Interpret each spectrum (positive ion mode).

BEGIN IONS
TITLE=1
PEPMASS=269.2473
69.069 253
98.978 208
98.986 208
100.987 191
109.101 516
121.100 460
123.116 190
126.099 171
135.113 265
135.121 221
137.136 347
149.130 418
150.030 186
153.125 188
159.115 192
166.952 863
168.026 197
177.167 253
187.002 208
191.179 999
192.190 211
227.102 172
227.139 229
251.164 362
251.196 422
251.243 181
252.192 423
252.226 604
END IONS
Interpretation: By mass alone: 109.101 C8H13+, 69.069 C5H9+. Observed at 1.1 min.

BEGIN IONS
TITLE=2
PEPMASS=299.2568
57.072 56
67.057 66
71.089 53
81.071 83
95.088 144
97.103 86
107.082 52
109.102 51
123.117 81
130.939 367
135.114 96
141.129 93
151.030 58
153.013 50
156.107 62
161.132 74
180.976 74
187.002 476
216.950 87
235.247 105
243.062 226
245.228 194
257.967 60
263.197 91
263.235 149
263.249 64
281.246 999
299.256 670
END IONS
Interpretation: C18H35O3+; most likely C18H34O3 as [M+H]+. No structure assigned. This scan alone may not settle the call. Estimated probability 0.76. Observed at 1.1 min.
Possible structures for C18H34O3 [M+H]+ (probability): 10-Oxooctadecanoic acid, CCCCCCCCC(=O)CCCCCCCCC(=O)O: 0.10; 12-Oxooctadecanoic acid, CCCCCCC(=O)CCCCCCCCCCC(=O)O: 0.06; 4-Oxooctadecanoic acid, CCCCCCCCCCCCCCC(=O)CCC(=O)O: 0.03; something else: 0.81
Peak assignments: 123.117 C9H15+; 161.132 C12H17+; 245.228 C18H29+; 263.235 C18H31O+; 281.246 C18H33O2+; 299.256 precursor

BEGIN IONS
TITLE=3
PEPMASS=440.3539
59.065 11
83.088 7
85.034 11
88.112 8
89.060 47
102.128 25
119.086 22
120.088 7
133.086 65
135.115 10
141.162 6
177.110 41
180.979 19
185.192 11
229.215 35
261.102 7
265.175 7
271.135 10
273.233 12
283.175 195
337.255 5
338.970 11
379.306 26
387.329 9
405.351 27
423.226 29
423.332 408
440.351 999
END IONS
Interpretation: By mass alone: 119.086 C9H11+, 102.128 C6H16N+, 89.060 C4H9O2+. Observed at 1.2 min.

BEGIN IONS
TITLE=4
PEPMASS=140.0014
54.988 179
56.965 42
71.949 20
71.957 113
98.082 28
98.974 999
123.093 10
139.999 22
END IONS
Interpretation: Likely inorganic or metal-containing ion. Estimated probability 0.80. Observed at 1.2 min.

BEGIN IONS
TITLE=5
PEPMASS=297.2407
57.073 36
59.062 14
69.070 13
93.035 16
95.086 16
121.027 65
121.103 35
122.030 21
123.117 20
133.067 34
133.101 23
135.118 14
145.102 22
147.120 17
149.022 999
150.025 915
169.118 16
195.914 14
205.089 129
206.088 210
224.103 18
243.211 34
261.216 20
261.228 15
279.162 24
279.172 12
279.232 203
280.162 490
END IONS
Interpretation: Tentative composition C18H33O3+. This spectrum alone may not be enough to confirm it. Observed at 1.2 min.

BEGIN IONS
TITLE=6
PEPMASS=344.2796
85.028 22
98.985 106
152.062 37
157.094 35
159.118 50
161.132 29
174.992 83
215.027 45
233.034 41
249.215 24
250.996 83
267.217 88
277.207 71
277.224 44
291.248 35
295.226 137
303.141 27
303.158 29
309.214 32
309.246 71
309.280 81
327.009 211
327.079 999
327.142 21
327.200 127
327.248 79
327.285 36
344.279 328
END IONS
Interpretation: Tentative composition C19H38NO4+. This scan alone may not settle the call. Much of the strong signal is not assigned to this ion. Observed at 1.2 min.

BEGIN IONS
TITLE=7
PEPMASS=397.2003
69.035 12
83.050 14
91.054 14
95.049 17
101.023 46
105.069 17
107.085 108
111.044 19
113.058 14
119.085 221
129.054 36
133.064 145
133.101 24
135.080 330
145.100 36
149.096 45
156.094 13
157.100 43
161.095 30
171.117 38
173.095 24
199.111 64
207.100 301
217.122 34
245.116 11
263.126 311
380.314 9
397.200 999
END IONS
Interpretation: Tentative composition C24H29O5+. Estimated probability 0.58. Observed at 1.2 min.
Possible structures for C24H30O6 [M+H-H2O]+ (probability): Dimethyldibenzylidene sorbitol, Cc1ccc(C2OC3COC(c4ccc(C)c(C)c4)OC3C(C(O)CO)O2)cc1C: 0.10; Cc1cc(C)cc(C2OC3COC(c4cc(C)cc(C)c4)OC3C(C(O)CO)O2)c1: 0.03; something else: 0.87
Peak assignments: 83.050 C5H7O+; 91.054 C7H7+; 95.049 C6H7O+; 101.023 C4H5O3+; 105.069 C8H9+; 107.085 C8H11+; 111.044 C6H7O2+; 113.058 C6H9O2+; 119.085 C9H11+; 129.054 C6H9O3+; 133.064 C9H9O+; 133.101 C10H13+; 135.080 C9H11O+; 145.100 C11H13+; 149.096 C10H13O+; 157.100 C12H13+; 161.095 C11H13O+; 171.117 C13H15+; 173.095 C12H13O+; 199.111 C14H15O+; 207.100 C12H15O3+; 217.122 C14H17O2+; 263.126 C15H19O4+; 397.200 precursor

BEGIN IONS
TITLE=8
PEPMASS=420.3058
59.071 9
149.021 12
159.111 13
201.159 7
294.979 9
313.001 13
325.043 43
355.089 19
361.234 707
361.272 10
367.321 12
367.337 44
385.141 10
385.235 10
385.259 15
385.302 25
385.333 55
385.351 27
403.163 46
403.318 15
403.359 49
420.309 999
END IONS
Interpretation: C23H43NNaO4+; most likely C23H43NO4 as [M+Na]+. No structure assigned. Class: Fatty Acyls. Estimated probability 0.85. Observed at 1.2 min.
Peak assignments: 361.234 C20H34NaO4+; 420.309 precursor

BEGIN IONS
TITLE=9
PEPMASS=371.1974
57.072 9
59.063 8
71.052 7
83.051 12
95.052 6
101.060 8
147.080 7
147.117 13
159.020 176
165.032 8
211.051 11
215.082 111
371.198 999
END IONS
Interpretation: By mass alone: 147.117 C11H15+. Tentative formulas, best first: C19H32O5P+, score 0.22. Observed at 1.2 min.

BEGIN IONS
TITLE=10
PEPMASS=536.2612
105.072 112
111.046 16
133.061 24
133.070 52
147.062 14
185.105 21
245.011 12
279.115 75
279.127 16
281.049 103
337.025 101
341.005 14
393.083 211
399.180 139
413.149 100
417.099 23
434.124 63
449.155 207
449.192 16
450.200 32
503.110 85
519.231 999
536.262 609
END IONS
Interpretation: Tentative formulas, best first: C29H37F3NO5+, score 0.15. Observed at 1.2 min.

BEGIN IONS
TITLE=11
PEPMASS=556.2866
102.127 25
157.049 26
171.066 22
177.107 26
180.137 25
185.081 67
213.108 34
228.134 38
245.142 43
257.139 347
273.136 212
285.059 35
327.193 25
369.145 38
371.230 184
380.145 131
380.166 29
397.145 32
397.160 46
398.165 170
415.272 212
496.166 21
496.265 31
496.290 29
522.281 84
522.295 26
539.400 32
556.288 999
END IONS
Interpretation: Tentative composition C29H43NNaO8+. Another ion of the same compound would help confirm this. Estimated probability 0.80. Observed at 1.3 min.
Peak assignments: 102.127 C6H16N+; 157.049 C7H9O4+; 171.066 C8H11O4+; 185.081 C9H13O4+; 245.142 C15H19NO2+•; 257.139 C13H21O5+; 273.136 C16H19NO3+•; 327.193 C19H28NaO3+; 371.230 C19H33NO6+•; 380.145 C20H23NNaO5+; 380.166 C17H27NNaO7+; 397.160 C21H26NaO6+; 415.272 C25H37NO4+•; 496.265 C27H39NNaO6+; 556.288 precursor

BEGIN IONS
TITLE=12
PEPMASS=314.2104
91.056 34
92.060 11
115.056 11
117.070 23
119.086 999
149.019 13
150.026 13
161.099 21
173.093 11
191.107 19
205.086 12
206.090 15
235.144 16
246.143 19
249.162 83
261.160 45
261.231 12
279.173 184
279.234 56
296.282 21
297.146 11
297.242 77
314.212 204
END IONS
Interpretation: Tentative composition C20H28NO2+. This scan alone may not settle the call. Estimated probability 0.81. Observed at 1.3 min.
Peak assignments: 119.086 C9H11+; 249.162 C19H21+; 279.173 C20H23O+; 314.212 precursor

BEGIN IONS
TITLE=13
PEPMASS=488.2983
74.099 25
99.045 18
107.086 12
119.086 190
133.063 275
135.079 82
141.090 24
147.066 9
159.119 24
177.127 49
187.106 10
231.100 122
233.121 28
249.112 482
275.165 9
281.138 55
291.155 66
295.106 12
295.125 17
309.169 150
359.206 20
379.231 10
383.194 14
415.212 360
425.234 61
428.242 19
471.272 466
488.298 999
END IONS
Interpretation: Tentative composition C28H42NO6+. Estimated probability 0.89. Observed at 1.3 min.
Peak assignments: 119.086 C9H11+; 141.090 C8H13O2+; 177.127 C12H17O+; 231.100 C14H15O3+; 249.112 C14H17O4+; 281.138 C15H21O5+; 309.169 C17H25O5+; 415.212 C24H31O6+; 425.234 C26H33O5+; 471.272 C28H39O6+; 488.298 precursor

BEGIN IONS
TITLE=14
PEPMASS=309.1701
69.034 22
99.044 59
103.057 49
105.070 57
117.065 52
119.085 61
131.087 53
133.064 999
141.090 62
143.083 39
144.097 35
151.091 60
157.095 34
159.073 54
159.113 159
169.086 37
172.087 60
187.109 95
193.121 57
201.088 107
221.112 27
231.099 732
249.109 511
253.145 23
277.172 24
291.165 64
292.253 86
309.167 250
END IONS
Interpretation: Tentative composition C17H25O5+. This scan alone may not settle the call. Observed at 1.3 min.

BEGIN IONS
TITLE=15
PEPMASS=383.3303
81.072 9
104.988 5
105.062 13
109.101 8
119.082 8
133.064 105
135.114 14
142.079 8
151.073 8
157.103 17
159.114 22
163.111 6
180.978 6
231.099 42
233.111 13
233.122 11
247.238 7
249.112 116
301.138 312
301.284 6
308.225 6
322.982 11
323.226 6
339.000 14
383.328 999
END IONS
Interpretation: Tentative composition C27H43O+. This spectrum alone may not be enough to confirm it. Observed at 1.3 min.

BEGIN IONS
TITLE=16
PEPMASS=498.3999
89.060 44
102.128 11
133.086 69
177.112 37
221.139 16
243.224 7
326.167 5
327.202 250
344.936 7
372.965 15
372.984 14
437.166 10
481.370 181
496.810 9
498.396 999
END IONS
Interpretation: C25H56NO8+; most likely C25H52O8 as [M+NH4]+. No structure assigned. Class: Organooxygen compounds. Estimated probability 0.98. Observed at 1.3 min.
Possible structures for C25H52O8 [M+NH4]+ (probability): CCCCCCCCCCCOCCOCCOCCOCCOCCOCCOCCO: 0.30; CCCCCCCCCC(C)OCCOCCOCCOCCOCCOCCOCCO (in silico): 0.06; something else: 0.64
Peak assignments: 89.060 C4H9O2+; 133.086 C6H13O3+; 177.112 C8H17O4+; 221.139 C10H21O5+; 327.202 C14H31O8+; 481.370 C25H53O8+; 498.396 precursor

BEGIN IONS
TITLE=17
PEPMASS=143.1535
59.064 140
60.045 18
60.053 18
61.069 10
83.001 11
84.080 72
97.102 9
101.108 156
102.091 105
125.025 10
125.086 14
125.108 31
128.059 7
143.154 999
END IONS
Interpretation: C8H19N2+; most likely C8H18N2 as [M+H]+. No structure assigned. Observed at 1.3 min.

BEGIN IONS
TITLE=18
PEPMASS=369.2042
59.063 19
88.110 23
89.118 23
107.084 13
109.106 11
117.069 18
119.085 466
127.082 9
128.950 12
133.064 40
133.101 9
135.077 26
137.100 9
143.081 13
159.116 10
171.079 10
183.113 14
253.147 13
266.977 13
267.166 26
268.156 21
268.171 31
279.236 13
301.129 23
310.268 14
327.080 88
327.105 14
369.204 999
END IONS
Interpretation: Tentative composition C23H29O4+. This scan alone may not settle the call. Estimated probability 0.77. Observed at 1.4 min.
Peak assignments: 119.085 C9H11+; 133.064 C9H9O+; 369.204 precursor

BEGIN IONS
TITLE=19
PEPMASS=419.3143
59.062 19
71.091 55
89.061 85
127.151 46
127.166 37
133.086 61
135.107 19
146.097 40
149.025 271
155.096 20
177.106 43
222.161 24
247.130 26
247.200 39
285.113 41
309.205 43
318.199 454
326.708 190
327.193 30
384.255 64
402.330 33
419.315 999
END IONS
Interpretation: Tentative composition C26H43O4+. This scan alone may not settle the call. Observed at 1.4 min.

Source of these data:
Source: Mus musculus
Strain: C57BL/6
Time: 16 weeks of age
Material: sciatic nerve
Treatment: high-fat diet plus streptozotocin
Dataset: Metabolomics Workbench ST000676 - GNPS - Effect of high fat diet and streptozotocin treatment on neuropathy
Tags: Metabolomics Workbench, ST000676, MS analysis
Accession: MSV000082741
